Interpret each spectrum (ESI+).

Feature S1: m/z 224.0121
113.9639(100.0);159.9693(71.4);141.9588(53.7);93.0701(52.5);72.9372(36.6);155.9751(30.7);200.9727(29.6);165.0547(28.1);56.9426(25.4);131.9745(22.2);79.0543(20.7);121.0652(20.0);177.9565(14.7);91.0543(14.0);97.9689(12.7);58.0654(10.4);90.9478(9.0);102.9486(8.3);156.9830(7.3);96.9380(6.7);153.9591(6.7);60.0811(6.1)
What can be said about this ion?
Reads as inorganic or metal-containing ion. It comes off at 512 s.

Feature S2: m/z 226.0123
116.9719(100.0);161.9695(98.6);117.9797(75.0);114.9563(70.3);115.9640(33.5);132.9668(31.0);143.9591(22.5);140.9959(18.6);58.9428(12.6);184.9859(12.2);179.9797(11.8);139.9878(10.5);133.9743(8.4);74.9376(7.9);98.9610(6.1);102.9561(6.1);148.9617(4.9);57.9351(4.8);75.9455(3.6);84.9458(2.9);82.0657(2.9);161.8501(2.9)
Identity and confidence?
Reads as inorganic or metal-containing ion. It comes off at 508 s.

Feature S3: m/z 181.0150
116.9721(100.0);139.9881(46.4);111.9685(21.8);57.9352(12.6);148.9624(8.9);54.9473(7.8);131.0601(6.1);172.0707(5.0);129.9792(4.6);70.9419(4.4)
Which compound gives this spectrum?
Reads as inorganic or metal-containing ion. It comes off at 512 s.

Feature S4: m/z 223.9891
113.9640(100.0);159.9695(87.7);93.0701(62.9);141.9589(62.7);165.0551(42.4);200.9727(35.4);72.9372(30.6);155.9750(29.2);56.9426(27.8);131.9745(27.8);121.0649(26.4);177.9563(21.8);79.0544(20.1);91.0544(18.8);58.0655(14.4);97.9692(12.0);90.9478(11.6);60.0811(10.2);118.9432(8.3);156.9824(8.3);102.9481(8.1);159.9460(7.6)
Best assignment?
Reads as inorganic or metal-containing ion. It comes off at 505 s.

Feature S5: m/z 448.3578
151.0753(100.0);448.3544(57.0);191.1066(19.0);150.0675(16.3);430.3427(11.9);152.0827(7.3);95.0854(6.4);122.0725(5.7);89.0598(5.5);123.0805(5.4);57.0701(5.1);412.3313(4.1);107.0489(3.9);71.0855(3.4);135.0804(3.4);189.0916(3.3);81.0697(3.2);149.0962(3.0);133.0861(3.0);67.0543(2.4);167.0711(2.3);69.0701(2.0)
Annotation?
Fragments with one fitting formula: 89.0598 C4H9O2+, 57.0701 C4H9+. No confident formula. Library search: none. It comes off at 507 s.

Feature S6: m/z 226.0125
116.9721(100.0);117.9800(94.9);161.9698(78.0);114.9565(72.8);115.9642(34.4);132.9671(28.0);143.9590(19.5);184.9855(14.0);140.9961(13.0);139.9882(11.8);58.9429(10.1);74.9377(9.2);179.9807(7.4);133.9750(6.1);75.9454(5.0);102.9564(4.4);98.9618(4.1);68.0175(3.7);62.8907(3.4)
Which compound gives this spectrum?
Reads as inorganic or metal-containing ion. It comes off at 512 s.

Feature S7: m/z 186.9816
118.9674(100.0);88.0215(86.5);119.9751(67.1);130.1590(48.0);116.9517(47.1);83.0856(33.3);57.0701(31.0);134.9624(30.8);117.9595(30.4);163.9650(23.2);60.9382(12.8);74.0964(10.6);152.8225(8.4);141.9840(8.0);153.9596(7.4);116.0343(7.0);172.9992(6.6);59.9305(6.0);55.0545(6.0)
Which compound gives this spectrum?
Reads as inorganic or metal-containing ion. It comes off at 507 s.

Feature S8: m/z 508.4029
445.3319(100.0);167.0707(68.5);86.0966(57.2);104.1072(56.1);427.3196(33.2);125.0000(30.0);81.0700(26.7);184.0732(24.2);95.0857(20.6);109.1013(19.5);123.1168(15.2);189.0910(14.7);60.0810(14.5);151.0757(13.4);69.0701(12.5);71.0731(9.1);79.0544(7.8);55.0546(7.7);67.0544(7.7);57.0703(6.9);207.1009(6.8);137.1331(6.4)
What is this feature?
Ion formula probably C30H54NO5+. A better scan would help confirm this. It comes off at 510 s.
Annotated peaks: 55.0546 C4H7+; 57.0703 C4H9+; 67.0544 C5H7+; 69.0701 C5H9+; 79.0544 C6H7+; 81.0700 C6H9+; 95.0857 C7H11+; 109.1013 C8H13+; 123.1168 C9H15+; 137.1331 C10H17+; 151.0757 C9H11O2+; 167.0707 C9H11O3+; 189.0910 C12H13O2+; 207.1009 C12H15O3+; 427.3196 C28H43O3+ (C2H11NO2 lost); 445.3319 C28H45O4+ (C2H9NO lost)

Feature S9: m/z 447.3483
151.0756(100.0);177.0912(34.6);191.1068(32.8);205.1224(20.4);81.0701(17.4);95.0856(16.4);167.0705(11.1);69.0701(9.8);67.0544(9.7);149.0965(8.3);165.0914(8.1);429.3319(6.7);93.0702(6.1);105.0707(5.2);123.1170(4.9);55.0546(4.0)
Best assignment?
Tentatively 13'-Carboxy-gamma-tocopherol, Cc1c(O)cc2c(c1C)OC(C)(CCCC(C)CCCC(C)CCCC(C)C(=O)O)CC2 or a related isomer (C28H46O4, [M+H]+). Likely class: Prenol lipids. It comes off at 513 s.
Annotated peaks: 55.0546 C4H7+; 67.0544 C5H7+; 69.0701 C5H9+; 81.0701 C6H9+; 93.0702 C7H9+; 95.0856 C7H11+; 105.0707 C8H9+; 123.1170 C9H15+; 149.0965 C10H13O+; 151.0756 C9H11O2+; 165.0914 C10H13O2+; 167.0705 C9H11O3+; 177.0912 C11H13O2+; 191.1068 C12H15O2+; 205.1224 C13H17O2+
Structure candidates for C28H46O4 [M+H]+, most likely first: 13'-Carboxy-gamma-tocopherol, Cc1c(O)cc2c(c1C)OC(C)(CCCC(C)CCCC(C)CCCC(C)C(=O)O)CC2: 50%; CC1=C(C)C(=O)C(CCC(C)CCCC(C)CCCC(C)CCCC(C)C(=O)O)=CC1=O: 11%; COc1cc(C)c2c(c1)CCC(C)(CCCC(C)CCCC(C)CCCC(C)C(=O)O)O2: 3%; other: 36%

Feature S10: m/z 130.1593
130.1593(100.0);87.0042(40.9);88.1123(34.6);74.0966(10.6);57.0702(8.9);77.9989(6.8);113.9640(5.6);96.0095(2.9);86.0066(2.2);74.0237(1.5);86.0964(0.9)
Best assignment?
Ion formula C8H20N+; adduct and structure open. Likely class: Organonitrogen compounds. It comes off at 510 s.
Annotated peaks: 57.0702 C4H9+ (C4H11N lost); 74.0966 C4H12N+ (C4H8 lost); 88.1123 C5H14N+ (C3H6 lost); 130.1593 C8H20N+ precursor

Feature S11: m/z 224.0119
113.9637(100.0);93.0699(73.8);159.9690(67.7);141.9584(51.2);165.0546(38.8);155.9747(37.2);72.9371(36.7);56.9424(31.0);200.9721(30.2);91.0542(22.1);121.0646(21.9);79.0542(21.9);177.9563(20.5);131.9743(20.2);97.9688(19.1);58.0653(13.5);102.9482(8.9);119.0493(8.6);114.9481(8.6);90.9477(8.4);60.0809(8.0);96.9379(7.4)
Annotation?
Reads as inorganic or metal-containing ion. It comes off at 508 s.

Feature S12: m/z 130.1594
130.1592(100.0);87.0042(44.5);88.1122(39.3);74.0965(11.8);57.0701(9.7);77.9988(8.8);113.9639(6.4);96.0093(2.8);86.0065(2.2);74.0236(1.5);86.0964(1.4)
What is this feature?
Ion formula C8H20N+; adduct and structure open. Likely class: Organonitrogen compounds. It comes off at 513 s.
Annotated peaks: 57.0701 C4H9+ (C4H11N lost); 74.0965 C4H12N+ (C4H8 lost); 88.1122 C5H14N+ (C3H6 lost); 130.1592 C8H20N+ precursor

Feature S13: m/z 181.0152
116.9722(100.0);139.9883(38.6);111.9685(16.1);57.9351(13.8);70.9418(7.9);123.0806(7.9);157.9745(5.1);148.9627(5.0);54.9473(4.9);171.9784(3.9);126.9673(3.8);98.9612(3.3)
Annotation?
Reads as inorganic or metal-containing ion. It comes off at 505 s.

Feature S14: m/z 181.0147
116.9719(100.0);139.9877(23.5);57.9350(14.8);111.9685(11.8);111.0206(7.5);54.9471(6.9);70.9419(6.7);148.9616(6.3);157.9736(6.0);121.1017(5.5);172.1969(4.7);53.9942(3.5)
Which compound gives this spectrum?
Reads as inorganic or metal-containing ion. It comes off at 509 s.

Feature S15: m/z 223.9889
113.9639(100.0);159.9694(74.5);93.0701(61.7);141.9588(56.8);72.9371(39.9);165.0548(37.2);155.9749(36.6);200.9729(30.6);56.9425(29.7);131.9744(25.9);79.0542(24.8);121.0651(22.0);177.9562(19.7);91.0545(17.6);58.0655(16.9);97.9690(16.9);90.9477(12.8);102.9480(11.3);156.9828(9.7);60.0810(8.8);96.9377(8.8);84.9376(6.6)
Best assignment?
Reads as inorganic or metal-containing ion. It comes off at 513 s.

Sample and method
Sample origin: Mus musculus
Instrument: Q Exactive
Project: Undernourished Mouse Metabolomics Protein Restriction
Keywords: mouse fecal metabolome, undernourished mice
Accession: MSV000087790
